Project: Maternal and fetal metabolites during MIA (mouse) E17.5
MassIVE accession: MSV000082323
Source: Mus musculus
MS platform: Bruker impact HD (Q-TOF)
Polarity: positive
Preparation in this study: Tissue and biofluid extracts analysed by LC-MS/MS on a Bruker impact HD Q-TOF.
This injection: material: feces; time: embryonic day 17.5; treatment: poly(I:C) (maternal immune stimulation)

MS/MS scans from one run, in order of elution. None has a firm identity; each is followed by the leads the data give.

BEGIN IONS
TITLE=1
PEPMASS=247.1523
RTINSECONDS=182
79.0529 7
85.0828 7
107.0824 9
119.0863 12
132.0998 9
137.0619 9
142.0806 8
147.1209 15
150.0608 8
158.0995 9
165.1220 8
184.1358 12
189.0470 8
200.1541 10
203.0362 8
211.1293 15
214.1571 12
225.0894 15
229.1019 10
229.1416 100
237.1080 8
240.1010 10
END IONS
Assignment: Best ion formula, uncertain: C12H23O5+. This scan alone may not settle the call. (p = 0.70).
Peaks: 79.0529 C6H7+ | 229.1416 C12H21O4+

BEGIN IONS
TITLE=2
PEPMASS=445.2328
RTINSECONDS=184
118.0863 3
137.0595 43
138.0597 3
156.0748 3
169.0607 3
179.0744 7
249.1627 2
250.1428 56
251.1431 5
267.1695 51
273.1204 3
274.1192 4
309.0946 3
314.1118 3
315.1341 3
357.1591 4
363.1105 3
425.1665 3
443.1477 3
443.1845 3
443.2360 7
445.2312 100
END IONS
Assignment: Tentatively JBIR-94, COc1cc(CCC(=O)NCCCCNC(=O)CCc2ccc(O)c(OC)c2)ccc1O (C24H32N2O6, [M+H]+). Likely class: Phenols. (p = 0.50).
Peaks: 118.0863 C5H12NO2+ | 137.0595 C8H9O2+ | 169.0607 C7H9N2O3+ | 249.1627 C19H21+ | 250.1428 C14H20NO3+ | 267.1695 C14H23N2O3+ | 273.1204 C15H17N2O3+ | 357.1591 C23H21N2O2+ | 445.2312 C24H33N2O6+ (precursor)
Structure candidates for C24H32N2O6 [M+H]+, most likely first: 0.50 JBIR-94, COc1cc(CCC(=O)NCCCCNC(=O)CCc2ccc(O)c(OC)c2)ccc1O | 0.50 something else

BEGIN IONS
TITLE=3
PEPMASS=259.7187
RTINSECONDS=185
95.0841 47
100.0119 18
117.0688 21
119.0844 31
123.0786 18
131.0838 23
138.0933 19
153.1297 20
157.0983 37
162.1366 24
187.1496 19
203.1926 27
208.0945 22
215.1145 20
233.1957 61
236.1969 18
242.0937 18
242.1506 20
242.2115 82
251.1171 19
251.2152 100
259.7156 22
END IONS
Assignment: Unknown.

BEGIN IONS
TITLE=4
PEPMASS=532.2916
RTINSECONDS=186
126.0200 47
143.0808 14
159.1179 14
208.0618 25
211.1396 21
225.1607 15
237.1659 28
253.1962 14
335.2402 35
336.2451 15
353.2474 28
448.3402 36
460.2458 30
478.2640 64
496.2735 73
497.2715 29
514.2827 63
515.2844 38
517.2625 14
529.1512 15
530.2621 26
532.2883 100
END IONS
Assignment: Best ion formula, uncertain: C26H46NO8S+. This scan alone may not settle the call.

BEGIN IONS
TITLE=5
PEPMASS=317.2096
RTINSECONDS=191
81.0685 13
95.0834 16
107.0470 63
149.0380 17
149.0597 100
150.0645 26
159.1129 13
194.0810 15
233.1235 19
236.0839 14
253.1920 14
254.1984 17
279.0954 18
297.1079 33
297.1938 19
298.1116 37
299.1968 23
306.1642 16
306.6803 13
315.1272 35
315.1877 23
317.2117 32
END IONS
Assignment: Ion C20H29O3+, likely [M+H]+ of C20H28O3; structure open. Much of the strong signal is not assigned to this ion.

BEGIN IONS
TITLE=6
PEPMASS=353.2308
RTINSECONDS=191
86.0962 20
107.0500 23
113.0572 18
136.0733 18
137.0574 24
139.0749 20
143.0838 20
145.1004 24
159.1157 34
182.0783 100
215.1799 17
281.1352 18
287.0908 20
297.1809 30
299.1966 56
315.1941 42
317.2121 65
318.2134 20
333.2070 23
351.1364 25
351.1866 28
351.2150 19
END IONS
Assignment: Small ions: 159.1157 C12H15+, 145.1004 C11H13+, 86.0962 C5H12N+. Often a marker: 86.0962 (leucine or isoleucine immonium); isomers are possible.

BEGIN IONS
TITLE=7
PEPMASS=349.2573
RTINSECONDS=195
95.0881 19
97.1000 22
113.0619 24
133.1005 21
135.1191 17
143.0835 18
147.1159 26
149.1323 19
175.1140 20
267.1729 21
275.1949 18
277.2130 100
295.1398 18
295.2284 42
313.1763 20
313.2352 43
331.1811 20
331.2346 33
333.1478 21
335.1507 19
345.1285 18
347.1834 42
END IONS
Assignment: Best ion formula, uncertain: C18H37O6+. Much of the strong signal is not assigned to this ion.

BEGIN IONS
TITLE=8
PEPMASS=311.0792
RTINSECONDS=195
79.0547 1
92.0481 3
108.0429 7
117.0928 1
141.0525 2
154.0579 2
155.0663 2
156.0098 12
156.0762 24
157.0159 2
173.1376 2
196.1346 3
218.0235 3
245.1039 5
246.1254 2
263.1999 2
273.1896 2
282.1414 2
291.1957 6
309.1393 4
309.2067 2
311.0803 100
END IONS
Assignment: Likely Sulfadimethoxine, COc1cc(NS(=O)(=O)c2ccc(N)cc2)nc(OC)n1 (C12H14N4O4S, [M+H]+). Likely class: Benzene and substituted derivatives. This scan alone may not settle the call. (p = 0.74).
Peaks: 79.0547 C6H7+ | 92.0481 C6H6N+ | 108.0429 C6H6NO+ | 156.0098 C6H6NO2S+ | 156.0762 C6H10N3O2+ | 218.0235 C9H6N4OS+• | 311.0803 C12H15N4O4S+ (precursor)
Structure candidates for C12H14N4O4S [M+H]+, most likely first: 0.74 Sulfadimethoxine, COc1cc(NS(=O)(=O)c2ccc(N)cc2)nc(OC)n1 | 0.08 sulphamoprine, COc1cc(OC)nc(NS(=O)(=O)c2ccc(N)cc2)n1 | 0.05 Sulfadoxine, COc1ncnc(NS(=O)(=O)c2ccc(N)cc2)c1OC | 0.13 something else

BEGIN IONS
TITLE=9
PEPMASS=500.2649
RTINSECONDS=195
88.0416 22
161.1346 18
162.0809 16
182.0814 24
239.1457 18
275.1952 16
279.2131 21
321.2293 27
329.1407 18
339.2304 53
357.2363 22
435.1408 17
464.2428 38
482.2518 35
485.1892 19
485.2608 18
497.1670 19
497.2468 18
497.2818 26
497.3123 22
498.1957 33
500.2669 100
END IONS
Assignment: Precursor loses H2O to 482.2518, 2 H2O to 464.2428. Formula candidates: C25H42NO7S+, score 0.40.

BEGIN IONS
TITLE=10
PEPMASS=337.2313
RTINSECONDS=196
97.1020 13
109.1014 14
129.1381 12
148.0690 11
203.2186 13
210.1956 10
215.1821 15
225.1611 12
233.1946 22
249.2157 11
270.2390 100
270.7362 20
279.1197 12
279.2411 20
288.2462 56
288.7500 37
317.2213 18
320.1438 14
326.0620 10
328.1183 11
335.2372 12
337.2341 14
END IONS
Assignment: Small ions: 129.1381 C7H17N2+, 109.1014 C8H13+.

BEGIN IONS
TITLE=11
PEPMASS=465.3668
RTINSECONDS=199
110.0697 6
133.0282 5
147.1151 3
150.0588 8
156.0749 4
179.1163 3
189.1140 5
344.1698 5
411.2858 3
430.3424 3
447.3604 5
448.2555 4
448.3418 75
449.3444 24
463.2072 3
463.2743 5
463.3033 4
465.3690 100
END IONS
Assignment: Best ion formula, uncertain: C27H49N2O4+. (p = 0.63).
Peaks: 133.0282 C8H5O2+ | 147.1151 C11H15+ | 179.1163 C10H15N2O+ | 448.3418 C27H46NO4+ | 465.3690 C27H49N2O4+ (precursor)

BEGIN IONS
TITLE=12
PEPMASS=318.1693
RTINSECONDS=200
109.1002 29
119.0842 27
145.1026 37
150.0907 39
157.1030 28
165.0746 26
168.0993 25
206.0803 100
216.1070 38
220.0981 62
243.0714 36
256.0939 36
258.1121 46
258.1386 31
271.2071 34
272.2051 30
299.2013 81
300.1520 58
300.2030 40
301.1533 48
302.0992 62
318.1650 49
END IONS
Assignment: Ion formula C18H24NO4+; adduct and structure open. Much of the strong signal is not assigned to this ion.

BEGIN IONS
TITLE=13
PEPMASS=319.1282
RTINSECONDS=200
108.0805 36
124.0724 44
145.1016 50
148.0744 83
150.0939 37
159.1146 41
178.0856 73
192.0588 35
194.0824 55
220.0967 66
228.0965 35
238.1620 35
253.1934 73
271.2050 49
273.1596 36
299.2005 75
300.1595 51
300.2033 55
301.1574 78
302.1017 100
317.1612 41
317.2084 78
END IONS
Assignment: Best ion formula, uncertain: C16H19N2O5+. Much of the strong signal is not assigned to this ion.

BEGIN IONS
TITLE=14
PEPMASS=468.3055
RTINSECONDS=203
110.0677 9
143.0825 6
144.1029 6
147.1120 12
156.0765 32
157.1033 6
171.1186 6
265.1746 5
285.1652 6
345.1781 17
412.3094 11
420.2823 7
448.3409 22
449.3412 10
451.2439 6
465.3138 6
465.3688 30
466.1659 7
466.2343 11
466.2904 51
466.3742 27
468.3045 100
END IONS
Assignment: Best ion formula, uncertain: C22H47NO7P+. This scan alone may not settle the call.

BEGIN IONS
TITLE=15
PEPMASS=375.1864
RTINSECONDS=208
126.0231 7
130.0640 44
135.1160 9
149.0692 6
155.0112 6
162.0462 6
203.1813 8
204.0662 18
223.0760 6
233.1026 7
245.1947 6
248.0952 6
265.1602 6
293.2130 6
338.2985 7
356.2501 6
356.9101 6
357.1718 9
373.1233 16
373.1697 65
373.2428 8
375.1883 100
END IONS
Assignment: Best ion formula, uncertain: C18H28N2NaO5+. This ion alone may not settle the call.

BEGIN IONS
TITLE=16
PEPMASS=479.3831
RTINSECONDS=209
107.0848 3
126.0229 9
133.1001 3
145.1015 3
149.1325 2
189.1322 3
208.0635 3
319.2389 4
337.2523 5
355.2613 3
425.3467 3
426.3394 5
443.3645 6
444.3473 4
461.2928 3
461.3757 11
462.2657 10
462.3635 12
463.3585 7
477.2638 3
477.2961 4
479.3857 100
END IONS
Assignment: Precursor loses H2O + NH3 to 444.3473. Small ions: 149.1325 C11H17+, 133.1001 C10H13+, 107.0848 C8H11+.

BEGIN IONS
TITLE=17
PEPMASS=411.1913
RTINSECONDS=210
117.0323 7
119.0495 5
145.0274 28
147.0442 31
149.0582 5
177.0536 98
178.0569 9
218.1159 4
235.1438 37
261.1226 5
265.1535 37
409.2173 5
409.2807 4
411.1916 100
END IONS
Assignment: Likely COc1cc(C=CC(=O)NCCCCNC(=O)C=Cc2ccc(O)cc2)ccc1O (C23H26N2O5, [M+H]+). Likely class: Cinnamic acids and derivatives. (p = 0.71).
Peaks: 117.0323 C8H5O+ | 119.0495 C8H7O+ | 145.0274 C9H5O2+ | 147.0442 C9H7O2+ coumaroyl acylium | 149.0582 C9H9O2+ | 177.0536 C10H9O3+ feruloyl acylium | 218.1159 C13H16NO2+ | 235.1438 C13H19N2O2+ | 261.1226 C14H17N2O3+ | 265.1535 C14H21N2O3+ | 411.1916 C23H27N2O5+ (precursor)
Structure candidates for C23H26N2O5 [M+H]+, most likely first: 0.71 COc1cc(C=CC(=O)NCCCCNC(=O)C=Cc2ccc(O)cc2)ccc1O | 0.04 Coumaroyl feruloylputrescine, COc1cc(C=CC(=O)N(CCCCN)C(=O)C=Cc2ccc(O)cc2)ccc1O | 0.25 something else

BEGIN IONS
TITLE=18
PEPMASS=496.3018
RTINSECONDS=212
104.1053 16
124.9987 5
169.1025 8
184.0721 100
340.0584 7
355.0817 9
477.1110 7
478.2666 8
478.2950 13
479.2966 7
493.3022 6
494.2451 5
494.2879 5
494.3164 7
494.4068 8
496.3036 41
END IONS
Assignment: Ion C23H47NO8P+, likely [M+H]+ of C23H46NO8P; structure open. Likely class: Glycerophospholipids. (p = 0.88).
Peaks: 124.9987 C2H6O4P+ | 184.0721 C5H15NO4P+ | 496.3036 C23H47NO8P+ (precursor)

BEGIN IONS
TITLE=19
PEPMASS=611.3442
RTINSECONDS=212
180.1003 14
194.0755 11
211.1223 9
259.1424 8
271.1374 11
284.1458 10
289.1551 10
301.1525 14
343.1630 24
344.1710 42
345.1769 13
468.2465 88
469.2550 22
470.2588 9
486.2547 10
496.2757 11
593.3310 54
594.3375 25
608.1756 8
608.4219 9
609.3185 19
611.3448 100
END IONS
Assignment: Precursor loses H2O to 593.3310.

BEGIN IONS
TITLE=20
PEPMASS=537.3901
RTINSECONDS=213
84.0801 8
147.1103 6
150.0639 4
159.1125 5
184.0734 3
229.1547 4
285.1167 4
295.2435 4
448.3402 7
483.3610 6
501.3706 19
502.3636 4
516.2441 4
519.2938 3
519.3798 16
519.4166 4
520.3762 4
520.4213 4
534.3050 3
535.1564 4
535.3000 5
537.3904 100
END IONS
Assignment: Precursor loses H2O to 519.3798. Small ions: 84.0801 C5H10N+. Often a marker: 84.0801 (lysine or pipecolate immonium); isomers are possible. Formula candidates: C27H57N2O6S+, score 0.09.

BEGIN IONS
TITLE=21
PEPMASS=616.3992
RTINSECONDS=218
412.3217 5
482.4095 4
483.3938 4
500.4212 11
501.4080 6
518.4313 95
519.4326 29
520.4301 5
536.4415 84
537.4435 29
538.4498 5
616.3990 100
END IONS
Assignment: Ion C31H58N3O7S+, likely [M+H]+ of C31H57N3O7S; structure open. Likely class: Steroids and steroid derivatives. (p = 0.86).
Peaks: 412.3217 C24H46NO2S+ | 482.4095 C28H56N3OS+ | 483.3938 C28H55N2O2S+ | 500.4212 C28H58N3O2S+ | 501.4080 C28H57N2O3S+ | 518.4313 C31H56N3O3+ | 536.4415 C31H58N3O4+ | 616.3990 C31H58N3O7S+ (precursor)
Structure candidates for C31H57N3O7S [M+H]+, most likely first: 0.07 CC(CCC(=O)NCCCCNCCCN)C1CCC2C3C(O)CC4CC(OS(=O)(=O)O)CCC4(C)C3CC(O)C12C (in silico) | 0.07 CC(CCC(=O)NCCCNCCCCN)C1CCC2C3C(O)CC4CC(OS(=O)(=O)O)CCC4(C)C3CC(O)C12C (in silico) | 0.86 something else

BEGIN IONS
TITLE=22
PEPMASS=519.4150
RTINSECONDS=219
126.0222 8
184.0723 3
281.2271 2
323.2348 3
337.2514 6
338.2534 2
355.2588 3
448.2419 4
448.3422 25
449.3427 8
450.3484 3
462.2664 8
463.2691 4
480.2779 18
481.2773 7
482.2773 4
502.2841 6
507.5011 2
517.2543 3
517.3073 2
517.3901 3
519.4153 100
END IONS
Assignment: Not annotated.
